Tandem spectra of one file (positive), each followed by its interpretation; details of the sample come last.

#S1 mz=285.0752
75.0260, 9
137.0596, 100 (C8H9O2+)
138.0628, 5
161.0594, 10 (C10H9O2+)
270.0521, 4
285.0752, 93 (C16H13O5+ precursor)
Assignment: C16H13O5+; most likely C16H12O5 as [M+H]+. No structure assigned. Confidence 0.80. tR 694 s.

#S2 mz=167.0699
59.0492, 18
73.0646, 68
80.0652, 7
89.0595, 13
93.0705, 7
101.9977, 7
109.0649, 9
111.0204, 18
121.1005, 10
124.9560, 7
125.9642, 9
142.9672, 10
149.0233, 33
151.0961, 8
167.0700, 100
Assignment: Composition C9H11O3+; not identified further. Possibly formed in the source. tR 686 s.

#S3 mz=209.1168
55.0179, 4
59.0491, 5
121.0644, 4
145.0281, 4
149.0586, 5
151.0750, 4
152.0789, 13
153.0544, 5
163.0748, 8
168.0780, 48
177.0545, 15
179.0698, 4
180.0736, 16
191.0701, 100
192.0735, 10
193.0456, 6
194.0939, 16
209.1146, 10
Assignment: C12H17O3+; most likely C12H16O3 as [M+H]+. No structure assigned. tR 697 s.

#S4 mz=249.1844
61.9965, 5
78.0111, 5
93.0795, 6
118.0775, 14 (C9H10+•)
119.0340, 8
161.0959, 100 (C11H13O+ (C5H12O lost))
194.0942, 9
207.0651, 51
208.0690, 9
237.9801, 9
Assignment: Ion formula probably C16H25O2+. Possibly formed in the source. Confidence 0.64. tR 746 s.

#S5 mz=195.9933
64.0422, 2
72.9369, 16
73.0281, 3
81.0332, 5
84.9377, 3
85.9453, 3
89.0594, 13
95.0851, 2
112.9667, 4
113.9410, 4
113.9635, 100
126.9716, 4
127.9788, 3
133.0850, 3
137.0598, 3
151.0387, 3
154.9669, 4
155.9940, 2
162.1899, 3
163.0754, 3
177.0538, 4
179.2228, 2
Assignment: Likely inorganic or metal-containing ion. This scan alone may not settle the call. Confidence 0.78. tR 689 s.

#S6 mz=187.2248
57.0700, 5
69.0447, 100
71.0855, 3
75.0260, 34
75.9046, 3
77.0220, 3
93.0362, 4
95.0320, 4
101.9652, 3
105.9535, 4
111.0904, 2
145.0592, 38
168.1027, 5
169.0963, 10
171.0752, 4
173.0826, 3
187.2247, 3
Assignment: No confident formula. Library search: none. tR 726 s.

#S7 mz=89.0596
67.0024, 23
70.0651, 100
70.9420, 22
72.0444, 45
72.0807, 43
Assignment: No confident formula. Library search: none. tR 748 s.

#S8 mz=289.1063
57.0698, 2
75.0260, 3
79.9792, 2
107.0491, 3
108.0166, 2
119.0486, 3
121.0646, 100 (C8H9O+)
122.0679, 4
125.0597, 3
133.0646, 5 (C9H9O+)
135.0439, 4 (C8H7O2+)
137.0226, 4 (C7H5O3+)
137.0597, 22 (C8H9O2+)
138.0632, 3
153.0548, 4 (C8H9O3+)
161.0597, 3
165.0544, 3
171.1380, 3
239.0779, 2
243.1021, 18 (C15H15O3+ (CH2O2 lost))
Assignment: Tentatively 2',4',alpha-Trihydroxy-4-methoxydihydrochalcone, COc1ccc(CC(O)C(=O)c2ccc(O)cc2O)cc1 or a related isomer (C16H16O5, [M+H]+). Confidence 0.52. tR 685 s.
Ranked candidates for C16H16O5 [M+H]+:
- 2',4',alpha-Trihydroxy-4-methoxydihydrochalcone, COc1ccc(CC(O)C(=O)c2ccc(O)cc2O)cc1 42%
- something else 58%

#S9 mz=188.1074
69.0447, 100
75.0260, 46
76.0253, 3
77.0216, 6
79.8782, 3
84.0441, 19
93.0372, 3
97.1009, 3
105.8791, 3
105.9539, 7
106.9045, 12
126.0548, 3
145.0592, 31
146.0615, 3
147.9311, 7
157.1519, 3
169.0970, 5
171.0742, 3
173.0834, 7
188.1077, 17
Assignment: Fragments with one fitting formula: 84.0441 C4H6NO+. Commonly read as 84.0441 (glutamate or glutamine fragment), though other structures fit. No confident formula. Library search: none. tR 681 s.

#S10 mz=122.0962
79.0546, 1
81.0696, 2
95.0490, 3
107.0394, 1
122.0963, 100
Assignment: Composition C8H12N+; not identified further. tR 712 s.

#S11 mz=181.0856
98.9611, 12
116.9718, 4
136.0516, 4
138.0672, 3
139.9875, 7
151.0751, 66 (C9H11O2+ (CH2O lost))
152.0789, 6
153.0905, 5 (C9H13O2+ (CO lost))
181.0856, 100 (C10H13O3+ precursor)
Assignment: [M+H-H2O]+ of C10H14O4; best candidate, uncertain: (2,4,5-trimethoxyphenyl)methanol, COc1cc(OC)c(OC)cc1CO. Confidence 0.64. tR 693 s.
Ranked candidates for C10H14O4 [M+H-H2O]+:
- (2,4,5-trimethoxyphenyl)methanol, COc1cc(OC)c(OC)cc1CO 64%
- (2,3,6-trimethoxyphenyl)methanol, COc1ccc(OC)c(OC)c1CO 8%
- something else 28%

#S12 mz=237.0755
73.9930, 4
89.0597, 16 (C4H9O2+)
96.1076, 4
107.0490, 4 (C7H7O+)
154.9674, 5
222.0524, 24 (C11H10O5+•)
237.0749, 100 (C12H13O5+ precursor)
Assignment: Ion formula probably C12H13O5+. Confidence 0.52. tR 743 s.
Ranked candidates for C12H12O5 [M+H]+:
- COc1c(O)c(C)c2oc(C)cc(=O)c2c1O 20%
- 4,5-dihydroxy-7-methoxy-3,6-dimethylchromen-2-one, COc1cc2oc(=O)c(C)c(O)c2c(O)c1C 5%
- Stellatin, COc1cc2oc(C)cc(=O)c2c(O)c1OC 4%
- something else 71%

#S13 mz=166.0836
59.0493, 31 (C3H7O+)
62.9330, 3
73.0647, 66 (C4H9O+ (C3H4NNaO lost))
80.0102, 5 (C2H3NNaO+ (C5H10O lost))
97.0649, 5 (C6H9O+ (CH4NNaO lost))
100.1120, 4
124.9562, 18
125.9644, 5
139.0754, 5
142.9666, 9
149.0231, 8
166.0839, 100 (C7H13NNaO2+ precursor)
Assignment: C7H13NNaO2+; most likely C7H13NO2 as [M+Na]+. No structure assigned. This ion alone may not settle the call. Confidence 0.79. tR 708 s.

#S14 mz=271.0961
98.8924, 4
133.1721, 4
134.9133, 5
136.1051, 5
137.0596, 100 (C8H9O2+)
230.2104, 37
239.8229, 5
Assignment: Ion formula probably C16H15O4+. Confidence 0.76. tR 736 s.

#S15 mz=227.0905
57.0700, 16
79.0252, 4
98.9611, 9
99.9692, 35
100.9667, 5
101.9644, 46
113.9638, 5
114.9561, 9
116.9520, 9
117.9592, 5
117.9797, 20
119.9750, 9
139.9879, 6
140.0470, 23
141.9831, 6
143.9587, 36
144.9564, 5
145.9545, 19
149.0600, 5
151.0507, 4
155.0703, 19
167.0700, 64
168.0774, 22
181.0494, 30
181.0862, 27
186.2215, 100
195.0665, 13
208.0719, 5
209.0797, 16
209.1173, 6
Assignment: C11H15O5+; most likely C11H14O5 as [M+H]+. No structure assigned. Some main peaks are unassigned, so the spectrum may be mixed. tR 677 s.

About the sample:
The study covers: Aspergillaceae sp., Meruliaceae sp.
Instrument: Q Exactive Plus
Extract: 50/50 methanol/water
Material: unwetted wood shavings
Project: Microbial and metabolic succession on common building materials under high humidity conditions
Keywords: metabolomics, built environment, wood
